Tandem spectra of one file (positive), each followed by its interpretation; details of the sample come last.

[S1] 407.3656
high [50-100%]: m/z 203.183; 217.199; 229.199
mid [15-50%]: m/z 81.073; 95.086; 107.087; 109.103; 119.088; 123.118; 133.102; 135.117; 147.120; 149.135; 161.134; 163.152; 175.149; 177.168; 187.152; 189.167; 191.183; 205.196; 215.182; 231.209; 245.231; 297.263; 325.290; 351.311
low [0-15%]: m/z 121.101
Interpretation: Small ions: 135.117 C10H15+, 133.102 C10H13+, 123.118 C9H15+, 121.101 C9H13+, 107.087 C8H11+, 95.086 C7H11+. Elutes at 1158 s.

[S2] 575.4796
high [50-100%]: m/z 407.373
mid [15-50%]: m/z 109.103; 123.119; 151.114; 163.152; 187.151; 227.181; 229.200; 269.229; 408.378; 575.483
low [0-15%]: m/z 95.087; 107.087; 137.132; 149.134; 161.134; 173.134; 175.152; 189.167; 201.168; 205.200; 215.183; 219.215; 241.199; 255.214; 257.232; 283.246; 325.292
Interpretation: Best ion formula, uncertain: C40H63O2+. A better scan would help confirm this. Some main peaks are unassigned, so the spectrum may be mixed. Elutes at 1158 s.

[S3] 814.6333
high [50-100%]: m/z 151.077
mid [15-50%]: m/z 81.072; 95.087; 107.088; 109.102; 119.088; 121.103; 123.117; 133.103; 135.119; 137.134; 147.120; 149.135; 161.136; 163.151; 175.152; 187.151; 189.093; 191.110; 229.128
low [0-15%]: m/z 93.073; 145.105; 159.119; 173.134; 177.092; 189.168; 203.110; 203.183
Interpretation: Small ions: 173.134 C13H17+, 137.134 C10H17+, 123.117 C9H15+, 109.102 C8H13+. Elutes at 1161 s.

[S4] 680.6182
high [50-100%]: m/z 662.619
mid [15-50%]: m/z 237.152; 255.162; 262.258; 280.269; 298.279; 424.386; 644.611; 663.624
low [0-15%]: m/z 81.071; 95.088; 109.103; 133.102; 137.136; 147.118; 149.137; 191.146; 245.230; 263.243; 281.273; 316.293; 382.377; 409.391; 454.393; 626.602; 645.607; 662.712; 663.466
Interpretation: Best ion formula, uncertain: C42H82NO5+. Some main peaks are unassigned, so the spectrum may be mixed. Elutes at 1163 s.

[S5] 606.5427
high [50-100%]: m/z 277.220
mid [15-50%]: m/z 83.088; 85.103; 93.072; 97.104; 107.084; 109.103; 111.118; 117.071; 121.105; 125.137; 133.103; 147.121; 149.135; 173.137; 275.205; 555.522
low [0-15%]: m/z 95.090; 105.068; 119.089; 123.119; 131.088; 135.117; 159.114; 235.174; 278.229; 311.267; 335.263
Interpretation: Small ions: 135.117 C10H15+, 111.118 C8H15+. Elutes at 1165 s.

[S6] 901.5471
high [50-100%]: m/z 623.260 [C36H37N3O7+•]
mid [15-50%]: m/z 395.175 [C26H23N2O2+]; 563.237 [C34H33N3O5+•]
low [0-15%]: m/z 81.071; 83.086 [C6H11+]; 88.078; 109.101 [C8H13+]; 133.101 [C10H13+]; 147.043; 159.081; 177.169; 241.116; 309.158; 336.265 [C19H34N3O2+]; 339.118; 396.187; 397.153; 413.191 [C31H25O+]; 414.180; 425.381 [C30H49O+]; 469.246; 470.259 [C33H32N3+]; 525.307; 563.283; 564.242; 622.248; 624.252; 624.261
Interpretation: Best ion formula, uncertain: C55H73N4O7+. Likely class: Tetrapyrroles and derivatives. Elutes at 1165 s.
Structure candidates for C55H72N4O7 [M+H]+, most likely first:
C=Cc1c(C)c2cc3nc(c4c5[nH]c(cc6nc(cc1[nH]2)C(C=O)=C6CC)c(C)c5C(=O)C4(O)C(=O)OC)C(CCC(=O)OCC=C(C)CCCC(C)CCCC(C)CCCC(C)C)C3C, p=0.20
none of these, p=0.80

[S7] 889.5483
high [50-100%]: m/z 611.263 [C35H37N3O7+•]
mid [15-50%]: m/z 551.239 [C35H35O6+]; 610.256 [C35H36N3O7+]; 612.265
low [0-15%]: m/z 552.243; 579.249; 611.338
Interpretation: Likely formula C54H72N4O7 ([M+H]+, ion C54H73N4O7+). A better scan would help confirm this. Elutes at 1166 s.

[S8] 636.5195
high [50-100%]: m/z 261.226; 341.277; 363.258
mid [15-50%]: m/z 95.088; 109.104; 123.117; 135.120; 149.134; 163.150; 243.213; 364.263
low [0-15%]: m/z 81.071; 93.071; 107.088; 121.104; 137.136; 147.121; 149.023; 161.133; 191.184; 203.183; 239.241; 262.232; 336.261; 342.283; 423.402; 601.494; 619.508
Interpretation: The ion is C38H70NO6+. Some main peaks are unassigned, so the spectrum may be mixed. Elutes at 1166 s.

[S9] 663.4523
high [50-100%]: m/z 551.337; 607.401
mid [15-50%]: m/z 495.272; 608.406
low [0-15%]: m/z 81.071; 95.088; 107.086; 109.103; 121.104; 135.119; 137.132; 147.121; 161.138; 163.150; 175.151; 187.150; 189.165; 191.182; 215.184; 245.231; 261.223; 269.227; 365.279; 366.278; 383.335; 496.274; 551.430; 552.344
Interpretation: Best ion formula, uncertain: C42H64O4P+. A better scan would help confirm this. Elutes at 1167 s.

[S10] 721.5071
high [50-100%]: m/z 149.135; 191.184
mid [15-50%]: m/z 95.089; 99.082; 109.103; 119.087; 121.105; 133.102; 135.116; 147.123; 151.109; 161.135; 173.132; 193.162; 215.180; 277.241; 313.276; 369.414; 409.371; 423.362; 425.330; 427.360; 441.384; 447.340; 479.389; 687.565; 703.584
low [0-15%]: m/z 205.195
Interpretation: Small ions: 147.123 C5H15N4O+, 133.102 C10H13+, 119.087 C9H11+. Elutes at 1168 s.

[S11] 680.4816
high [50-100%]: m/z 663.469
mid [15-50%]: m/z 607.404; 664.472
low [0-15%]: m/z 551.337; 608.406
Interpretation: Best ion formula, uncertain: C42H67NO4P+. This ion alone may not settle the call. Some main peaks are unassigned, so the spectrum may be mixed. Elutes at 1168 s.

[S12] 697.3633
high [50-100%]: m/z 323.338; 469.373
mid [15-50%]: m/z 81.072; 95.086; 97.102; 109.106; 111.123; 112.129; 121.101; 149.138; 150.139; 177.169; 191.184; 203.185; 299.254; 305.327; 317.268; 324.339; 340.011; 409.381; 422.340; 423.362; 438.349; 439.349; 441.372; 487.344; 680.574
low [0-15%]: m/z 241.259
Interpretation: Small ions: 121.101 C9H13+, 97.102 C7H13+, 95.086 C7H11+. Elutes at 1169 s.

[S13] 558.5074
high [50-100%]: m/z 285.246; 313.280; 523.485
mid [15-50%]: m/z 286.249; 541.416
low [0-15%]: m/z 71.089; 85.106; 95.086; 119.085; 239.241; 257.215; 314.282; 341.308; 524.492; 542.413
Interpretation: The ion is C33H68NO5+. Elutes at 1169 s.

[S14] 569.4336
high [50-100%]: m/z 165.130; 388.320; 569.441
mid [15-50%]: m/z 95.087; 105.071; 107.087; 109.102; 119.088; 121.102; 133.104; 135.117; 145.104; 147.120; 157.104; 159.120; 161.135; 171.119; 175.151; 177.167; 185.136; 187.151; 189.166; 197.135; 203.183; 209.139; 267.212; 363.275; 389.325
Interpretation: Small ions: 135.117 C10H15+, 121.102 C9H13+, 109.102 C8H13+, 105.071 C8H9+. Elutes at 1170 s.

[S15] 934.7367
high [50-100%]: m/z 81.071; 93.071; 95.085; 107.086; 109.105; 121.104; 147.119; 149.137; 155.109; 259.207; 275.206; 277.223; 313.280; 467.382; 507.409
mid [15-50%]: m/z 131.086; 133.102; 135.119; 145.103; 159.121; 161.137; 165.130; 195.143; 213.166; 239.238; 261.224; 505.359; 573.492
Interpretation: Small ions: 133.102 C10H13+, 131.086 C10H11+, 107.086 C8H11+, 95.085 C7H11+, 81.071 C6H9+. Elutes at 1172 s.

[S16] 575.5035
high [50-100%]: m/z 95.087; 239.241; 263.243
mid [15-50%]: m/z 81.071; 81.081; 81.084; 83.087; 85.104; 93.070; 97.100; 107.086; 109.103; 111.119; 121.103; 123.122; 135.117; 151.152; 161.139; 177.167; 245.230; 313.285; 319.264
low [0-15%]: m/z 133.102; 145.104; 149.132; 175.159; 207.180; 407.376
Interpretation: Best ion formula, uncertain: C37H67O4+. Elutes at 1173 s.

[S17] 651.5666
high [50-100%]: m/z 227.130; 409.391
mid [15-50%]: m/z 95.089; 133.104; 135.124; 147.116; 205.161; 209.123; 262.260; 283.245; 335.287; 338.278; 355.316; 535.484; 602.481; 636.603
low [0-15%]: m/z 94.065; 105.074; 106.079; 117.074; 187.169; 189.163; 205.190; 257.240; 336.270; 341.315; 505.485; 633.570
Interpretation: Small ions: 94.065 C6H8N+. Elutes at 1173 s.

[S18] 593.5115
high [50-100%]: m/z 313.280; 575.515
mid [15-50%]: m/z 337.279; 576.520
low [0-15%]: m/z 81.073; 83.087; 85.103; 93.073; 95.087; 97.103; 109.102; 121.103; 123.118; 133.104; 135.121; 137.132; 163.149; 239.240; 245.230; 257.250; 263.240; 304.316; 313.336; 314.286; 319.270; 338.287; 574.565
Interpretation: The ion is C37H69O5+. A better scan would help confirm this. Some main peaks are unassigned, so the spectrum may be mixed. Elutes at 1173 s.

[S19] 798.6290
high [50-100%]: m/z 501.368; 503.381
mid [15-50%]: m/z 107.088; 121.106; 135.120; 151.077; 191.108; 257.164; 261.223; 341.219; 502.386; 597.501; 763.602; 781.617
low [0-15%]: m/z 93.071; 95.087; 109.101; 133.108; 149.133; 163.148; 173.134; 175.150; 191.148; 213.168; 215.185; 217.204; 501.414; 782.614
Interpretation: Small ions: 163.148 C12H19+, 149.133 C11H17+, 109.101 C8H13+, 93.071 C7H9+. Elutes at 1176 s.

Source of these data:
Organism or sample type: Euphorbia cyparissias
Instrument: Maxis II q-TOF
Study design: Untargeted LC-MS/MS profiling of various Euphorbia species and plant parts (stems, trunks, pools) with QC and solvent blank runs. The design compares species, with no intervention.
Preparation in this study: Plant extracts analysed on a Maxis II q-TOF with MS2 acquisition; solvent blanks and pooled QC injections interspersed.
Title: Various plant parts
Tags: Euphorbia, LC-MS
Accession: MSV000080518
